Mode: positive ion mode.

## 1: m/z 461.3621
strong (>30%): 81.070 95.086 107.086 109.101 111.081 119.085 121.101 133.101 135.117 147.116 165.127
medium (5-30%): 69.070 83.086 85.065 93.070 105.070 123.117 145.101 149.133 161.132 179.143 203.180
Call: Small ions: 119.085 C9H11+, 111.081 C7H11O+, 109.101 C8H13+, 107.086 C8H11+, 105.070 C8H9+, 95.086 C7H11+, 93.070 C7H9+, 85.065 C5H9O+, 83.086 C6H11+, 81.070 C6H9+, 69.070 C5H9+. No confident formula. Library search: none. Eluted at 6.8 min.

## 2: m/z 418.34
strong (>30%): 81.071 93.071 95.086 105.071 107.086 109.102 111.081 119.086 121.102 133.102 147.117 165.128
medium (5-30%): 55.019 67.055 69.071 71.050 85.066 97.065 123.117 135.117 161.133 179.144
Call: Tentative composition C27H45O3+. The selected precursor is its M+1 isotope peak. Estimated probability 0.74. Eluted at 6.8 min.

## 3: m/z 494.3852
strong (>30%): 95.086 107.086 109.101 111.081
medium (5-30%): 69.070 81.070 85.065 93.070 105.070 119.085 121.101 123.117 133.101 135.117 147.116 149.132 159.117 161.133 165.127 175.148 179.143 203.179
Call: Small ions: 119.085 C9H11+, 111.081 C7H11O+, 109.101 C8H13+, 107.086 C8H11+, 105.070 C8H9+, 95.086 C7H11+, 93.070 C7H9+, 85.065 C5H9O+, 81.070 C6H9+, 69.070 C5H9+. No confident formula. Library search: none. Eluted at 6.8 min.

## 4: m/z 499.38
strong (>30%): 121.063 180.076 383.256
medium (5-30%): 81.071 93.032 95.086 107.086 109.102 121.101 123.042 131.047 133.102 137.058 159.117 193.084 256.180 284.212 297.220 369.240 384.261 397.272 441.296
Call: Small ions: 109.102 C8H13+, 107.086 C8H11+, 95.086 C7H11+, 81.071 C6H9+. No confident formula. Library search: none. Eluted at 6.8 min.

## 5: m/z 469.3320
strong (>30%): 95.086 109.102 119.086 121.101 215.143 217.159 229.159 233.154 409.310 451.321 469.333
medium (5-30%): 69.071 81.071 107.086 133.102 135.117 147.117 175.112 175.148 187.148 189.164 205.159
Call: Small ions: 119.086 C9H11+, 109.102 C8H13+, 107.086 C8H11+, 95.086 C7H11+, 81.071 C6H9+, 69.071 C5H9+. No confident formula. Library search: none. Eluted at 6.8 min.

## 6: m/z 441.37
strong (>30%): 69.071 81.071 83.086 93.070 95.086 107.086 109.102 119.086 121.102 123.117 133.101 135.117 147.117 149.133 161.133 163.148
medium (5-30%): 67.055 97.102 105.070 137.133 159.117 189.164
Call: Small ions: 163.148 C12H19+, 137.133 C10H17+, 119.086 C9H11+, 109.102 C8H13+, 107.086 C8H11+, 105.070 C8H9+, 97.102 C7H13+, 95.086 C7H11+, 93.070 C7H9+, 83.086 C6H11+, 81.071 C6H9+, 69.071 C5H9+, 67.055 C5H7+. No confident formula. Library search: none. Eluted at 6.8 min.

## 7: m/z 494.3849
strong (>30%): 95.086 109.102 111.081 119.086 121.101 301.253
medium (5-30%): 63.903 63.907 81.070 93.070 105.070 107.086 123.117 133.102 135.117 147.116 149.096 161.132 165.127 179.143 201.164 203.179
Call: Small ions: 149.096 C10H13O+, 119.086 C9H11+, 111.081 C7H11O+, 109.102 C8H13+, 107.086 C8H11+, 105.070 C8H9+, 95.086 C7H11+, 93.070 C7H9+, 81.070 C6H9+. No confident formula. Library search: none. Eluted at 6.9 min.

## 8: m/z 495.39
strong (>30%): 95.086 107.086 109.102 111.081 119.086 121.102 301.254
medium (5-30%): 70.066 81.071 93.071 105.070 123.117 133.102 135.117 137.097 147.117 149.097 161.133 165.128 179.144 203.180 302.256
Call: Small ions: 165.128 C11H17O+, 149.097 C10H13O+, 137.097 C9H13O+, 119.086 C9H11+, 111.081 C7H11O+, 109.102 C8H13+, 107.086 C8H11+, 105.070 C8H9+, 95.086 C7H11+, 93.071 C7H9+, 81.071 C6H9+. No confident formula. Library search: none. Eluted at 6.9 min.

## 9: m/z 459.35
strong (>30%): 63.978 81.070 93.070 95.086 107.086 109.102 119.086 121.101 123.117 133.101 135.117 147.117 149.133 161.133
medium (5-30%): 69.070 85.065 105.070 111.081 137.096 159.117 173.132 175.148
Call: Small ions: 173.132 C13H17+, 137.096 C9H13O+, 119.086 C9H11+, 111.081 C7H11O+, 109.102 C8H13+, 107.086 C8H11+, 105.070 C8H9+, 95.086 C7H11+, 93.070 C7H9+, 85.065 C5H9O+, 81.070 C6H9+, 69.070 C5H9+. No confident formula. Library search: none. Eluted at 6.9 min.

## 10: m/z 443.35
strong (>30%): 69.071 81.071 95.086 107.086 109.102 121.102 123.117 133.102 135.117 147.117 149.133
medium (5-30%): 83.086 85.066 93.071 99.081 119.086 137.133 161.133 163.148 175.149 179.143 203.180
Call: Small ions: 163.148 C12H19+, 137.133 C10H17+, 119.086 C9H11+, 109.102 C8H13+, 107.086 C8H11+, 99.081 C6H11O+, 95.086 C7H11+, 93.071 C7H9+, 85.066 C5H9O+, 83.086 C6H11+, 81.071 C6H9+, 69.071 C5H9+. No confident formula. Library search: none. Eluted at 6.9 min.

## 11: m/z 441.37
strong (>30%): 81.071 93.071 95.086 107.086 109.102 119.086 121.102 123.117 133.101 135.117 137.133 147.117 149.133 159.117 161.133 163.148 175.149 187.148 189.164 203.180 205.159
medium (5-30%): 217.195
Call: Small ions: 163.148 C12H19+, 137.133 C10H17+, 119.086 C9H11+, 109.102 C8H13+, 107.086 C8H11+, 95.086 C7H11+, 93.071 C7H9+, 81.071 C6H9+. No confident formula. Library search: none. Eluted at 6.9 min.

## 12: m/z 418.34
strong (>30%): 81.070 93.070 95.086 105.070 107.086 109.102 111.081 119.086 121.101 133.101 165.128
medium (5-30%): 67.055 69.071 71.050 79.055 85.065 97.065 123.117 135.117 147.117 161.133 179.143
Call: Tentative composition C27H45O3+. The selected precursor is its M+1 isotope peak. Estimated probability 0.78. Eluted at 7.0 min.

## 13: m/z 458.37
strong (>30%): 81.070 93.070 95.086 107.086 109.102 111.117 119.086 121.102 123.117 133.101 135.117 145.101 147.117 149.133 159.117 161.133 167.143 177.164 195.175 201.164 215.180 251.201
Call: Ion formula C30H49O3+; adduct and structure open. The selected precursor is its M+1 isotope peak. Estimated probability 0.92. Eluted at 7.0 min.

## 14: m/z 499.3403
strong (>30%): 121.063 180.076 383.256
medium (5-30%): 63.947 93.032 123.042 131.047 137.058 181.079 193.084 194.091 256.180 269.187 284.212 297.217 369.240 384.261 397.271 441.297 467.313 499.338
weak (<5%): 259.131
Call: No confident formula. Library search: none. Eluted at 7.0 min.

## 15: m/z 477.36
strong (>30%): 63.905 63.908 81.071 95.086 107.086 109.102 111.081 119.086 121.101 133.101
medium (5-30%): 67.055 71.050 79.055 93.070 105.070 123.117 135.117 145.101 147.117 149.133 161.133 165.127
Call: Small ions: 119.086 C9H11+, 111.081 C7H11O+, 109.102 C8H13+, 107.086 C8H11+, 105.070 C8H9+, 95.086 C7H11+, 93.070 C7H9+, 81.071 C6H9+, 79.055 C6H7+, 67.055 C5H7+. No confident formula. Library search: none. Eluted at 7.0 min.

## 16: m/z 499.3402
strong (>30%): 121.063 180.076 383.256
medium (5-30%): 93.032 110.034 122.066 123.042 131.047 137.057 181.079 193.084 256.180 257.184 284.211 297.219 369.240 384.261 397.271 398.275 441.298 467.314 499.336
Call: No confident formula. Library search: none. Eluted at 7.0 min.

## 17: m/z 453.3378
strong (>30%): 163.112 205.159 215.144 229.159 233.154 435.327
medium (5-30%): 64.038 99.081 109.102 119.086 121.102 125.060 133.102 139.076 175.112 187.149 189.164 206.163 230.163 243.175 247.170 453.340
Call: Small ions: 163.112 C11H15O+, 125.060 C7H9O2+, 119.086 C9H11+, 109.102 C8H13+, 99.081 C6H11O+. No confident formula. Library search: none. Eluted at 7.0 min.

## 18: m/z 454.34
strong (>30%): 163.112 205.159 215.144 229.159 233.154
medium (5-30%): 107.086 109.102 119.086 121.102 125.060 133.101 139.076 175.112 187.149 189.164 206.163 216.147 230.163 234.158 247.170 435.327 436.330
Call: Ion formula C30H45O3+; adduct and structure open. The selected precursor is its M+1 isotope peak. Estimated probability 0.98. Eluted at 7.0 min.

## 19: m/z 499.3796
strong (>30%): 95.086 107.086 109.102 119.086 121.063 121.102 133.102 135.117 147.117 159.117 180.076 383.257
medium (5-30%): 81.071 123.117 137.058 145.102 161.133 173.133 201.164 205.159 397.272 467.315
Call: Small ions: 173.133 C13H17+, 119.086 C9H11+, 109.102 C8H13+, 107.086 C8H11+, 95.086 C7H11+. No confident formula. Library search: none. Eluted at 7.0 min.

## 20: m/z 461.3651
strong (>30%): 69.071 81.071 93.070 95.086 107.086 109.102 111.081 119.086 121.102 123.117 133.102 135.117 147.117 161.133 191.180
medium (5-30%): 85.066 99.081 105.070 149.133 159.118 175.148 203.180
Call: Small ions: 119.086 C9H11+, 111.081 C7H11O+, 109.102 C8H13+, 107.086 C8H11+, 105.070 C8H9+, 99.081 C6H11O+, 95.086 C7H11+, 93.070 C7H9+, 85.066 C5H9O+, 81.071 C6H9+, 69.071 C5H9+. No confident formula. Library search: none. Eluted at 7.0 min.

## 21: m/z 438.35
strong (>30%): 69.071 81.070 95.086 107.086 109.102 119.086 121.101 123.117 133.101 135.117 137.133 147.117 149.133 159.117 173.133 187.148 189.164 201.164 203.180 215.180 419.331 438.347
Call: Small ions: 173.133 C13H17+, 137.133 C10H17+, 119.086 C9H11+, 109.102 C8H13+, 107.086 C8H11+, 95.086 C7H11+, 81.070 C6H9+, 69.071 C5H9+. No confident formula. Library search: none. Eluted at 7.0 min.

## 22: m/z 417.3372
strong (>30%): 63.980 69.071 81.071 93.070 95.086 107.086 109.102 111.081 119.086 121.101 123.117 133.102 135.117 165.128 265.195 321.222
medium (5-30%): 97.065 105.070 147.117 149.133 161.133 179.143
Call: Small ions: 165.128 C11H17O+, 119.086 C9H11+, 111.081 C7H11O+, 109.102 C8H13+, 107.086 C8H11+, 105.070 C8H9+, 97.065 C6H9O+, 95.086 C7H11+, 93.070 C7H9+, 81.071 C6H9+, 69.071 C5H9+. No confident formula. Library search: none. Eluted at 7.1 min.

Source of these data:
Organism: Euphorbiaceae
MS platform: Q-Exactive Plus
Preparation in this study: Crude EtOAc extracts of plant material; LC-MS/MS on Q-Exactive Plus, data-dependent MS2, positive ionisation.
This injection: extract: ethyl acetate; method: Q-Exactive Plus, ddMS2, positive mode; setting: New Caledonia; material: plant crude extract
Dataset: New Caledonian Euphorbiaceae part2
